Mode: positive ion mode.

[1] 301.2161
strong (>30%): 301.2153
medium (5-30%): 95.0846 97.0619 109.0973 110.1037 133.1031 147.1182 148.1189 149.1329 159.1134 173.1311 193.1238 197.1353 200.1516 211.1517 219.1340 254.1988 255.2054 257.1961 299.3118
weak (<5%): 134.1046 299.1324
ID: Ion formula probably C20H29O2+. Retention time: 12.1 min.

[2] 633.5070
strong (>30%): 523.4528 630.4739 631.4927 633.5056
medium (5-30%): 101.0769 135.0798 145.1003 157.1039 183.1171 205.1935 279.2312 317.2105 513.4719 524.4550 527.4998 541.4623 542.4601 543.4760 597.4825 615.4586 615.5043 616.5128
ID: Ion formula probably C39H69O6+. Retention time: 12.1 min.

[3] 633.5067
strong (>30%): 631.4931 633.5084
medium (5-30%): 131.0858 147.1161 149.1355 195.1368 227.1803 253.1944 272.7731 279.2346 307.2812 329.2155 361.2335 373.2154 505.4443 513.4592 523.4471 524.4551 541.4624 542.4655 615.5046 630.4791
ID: Ion formula probably C39H69O6+. Retention time: 12.1 min.

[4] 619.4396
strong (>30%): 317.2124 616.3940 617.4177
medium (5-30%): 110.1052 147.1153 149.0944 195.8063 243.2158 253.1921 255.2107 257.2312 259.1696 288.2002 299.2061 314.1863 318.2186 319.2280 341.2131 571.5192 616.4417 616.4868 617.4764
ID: Not annotated. Retention time: 12.1 min.

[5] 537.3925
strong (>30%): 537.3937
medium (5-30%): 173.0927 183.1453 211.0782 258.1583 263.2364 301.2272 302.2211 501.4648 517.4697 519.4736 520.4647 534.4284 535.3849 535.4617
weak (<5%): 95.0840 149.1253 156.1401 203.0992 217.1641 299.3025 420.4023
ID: Ion formula probably C33H54NaO4+. This ion alone may not settle the call. Retention time: 12.1 min.

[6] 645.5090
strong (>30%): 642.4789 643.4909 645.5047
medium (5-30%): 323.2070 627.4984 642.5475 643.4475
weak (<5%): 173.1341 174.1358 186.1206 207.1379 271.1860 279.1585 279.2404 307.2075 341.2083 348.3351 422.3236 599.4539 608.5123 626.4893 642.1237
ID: Ion formula probably C40H69O6+. This scan alone may not settle the call. Retention time: 12.1 min.

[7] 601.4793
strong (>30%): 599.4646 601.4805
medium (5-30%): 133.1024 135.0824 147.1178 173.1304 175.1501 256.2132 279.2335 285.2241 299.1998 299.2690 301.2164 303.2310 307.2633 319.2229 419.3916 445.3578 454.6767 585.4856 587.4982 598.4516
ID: Ion formula probably C38H65O5+. This scan alone may not settle the call. Retention time: 12.2 min.

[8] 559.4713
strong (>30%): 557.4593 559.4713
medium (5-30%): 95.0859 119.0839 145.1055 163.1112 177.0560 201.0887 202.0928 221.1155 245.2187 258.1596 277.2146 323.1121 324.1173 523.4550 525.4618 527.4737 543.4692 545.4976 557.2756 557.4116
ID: Ion formula probably C36H63O4+. Retention time: 12.2 min.

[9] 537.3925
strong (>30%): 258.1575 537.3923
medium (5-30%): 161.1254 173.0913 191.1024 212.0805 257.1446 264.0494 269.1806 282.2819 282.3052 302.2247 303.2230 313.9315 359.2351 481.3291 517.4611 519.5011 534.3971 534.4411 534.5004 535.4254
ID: Ion formula probably C33H54NaO4+. This ion alone may not settle the call. Retention time: 12.2 min.

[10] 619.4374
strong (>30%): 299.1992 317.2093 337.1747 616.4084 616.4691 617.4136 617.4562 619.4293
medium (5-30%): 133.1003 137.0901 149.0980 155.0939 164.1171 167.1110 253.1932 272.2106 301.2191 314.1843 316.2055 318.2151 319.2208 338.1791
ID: Low-mass fragments fit 133.1003 C10H13+. Retention time: 12.2 min.

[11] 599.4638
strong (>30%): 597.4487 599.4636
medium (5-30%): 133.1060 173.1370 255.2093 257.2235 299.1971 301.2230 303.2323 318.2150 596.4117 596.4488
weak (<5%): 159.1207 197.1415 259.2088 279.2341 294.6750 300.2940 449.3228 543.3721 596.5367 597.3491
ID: Ion formula probably C36H64NaO5+. This ion alone may not settle the call. Retention time: 12.1 min.

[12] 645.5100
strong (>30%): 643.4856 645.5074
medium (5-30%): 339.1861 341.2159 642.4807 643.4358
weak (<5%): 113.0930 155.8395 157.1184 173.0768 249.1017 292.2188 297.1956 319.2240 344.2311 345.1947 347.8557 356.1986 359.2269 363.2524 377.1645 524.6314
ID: Ion formula probably C40H69O6+. This scan alone may not settle the call. Retention time: 12.1 min.

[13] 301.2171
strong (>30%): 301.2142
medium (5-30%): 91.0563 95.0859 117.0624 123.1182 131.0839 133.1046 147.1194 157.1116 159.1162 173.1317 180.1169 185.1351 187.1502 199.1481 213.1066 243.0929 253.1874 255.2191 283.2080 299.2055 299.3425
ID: Ion formula probably C20H29O2+. Retention time: 12.1 min.

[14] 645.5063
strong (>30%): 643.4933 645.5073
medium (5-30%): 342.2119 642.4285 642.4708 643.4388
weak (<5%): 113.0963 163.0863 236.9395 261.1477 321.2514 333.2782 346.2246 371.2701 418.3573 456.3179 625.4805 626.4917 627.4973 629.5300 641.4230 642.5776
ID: Ion formula probably C40H69O6+. This scan alone may not settle the call. Retention time: 12.1 min.

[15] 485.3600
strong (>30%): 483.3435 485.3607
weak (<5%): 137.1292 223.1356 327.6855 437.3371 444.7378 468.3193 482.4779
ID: Ion formula probably C29H50NaO4+. Retention time: 12.1 min.

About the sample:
Sample origin: Mus musculus
Mass spectrometer: maXis
Preparation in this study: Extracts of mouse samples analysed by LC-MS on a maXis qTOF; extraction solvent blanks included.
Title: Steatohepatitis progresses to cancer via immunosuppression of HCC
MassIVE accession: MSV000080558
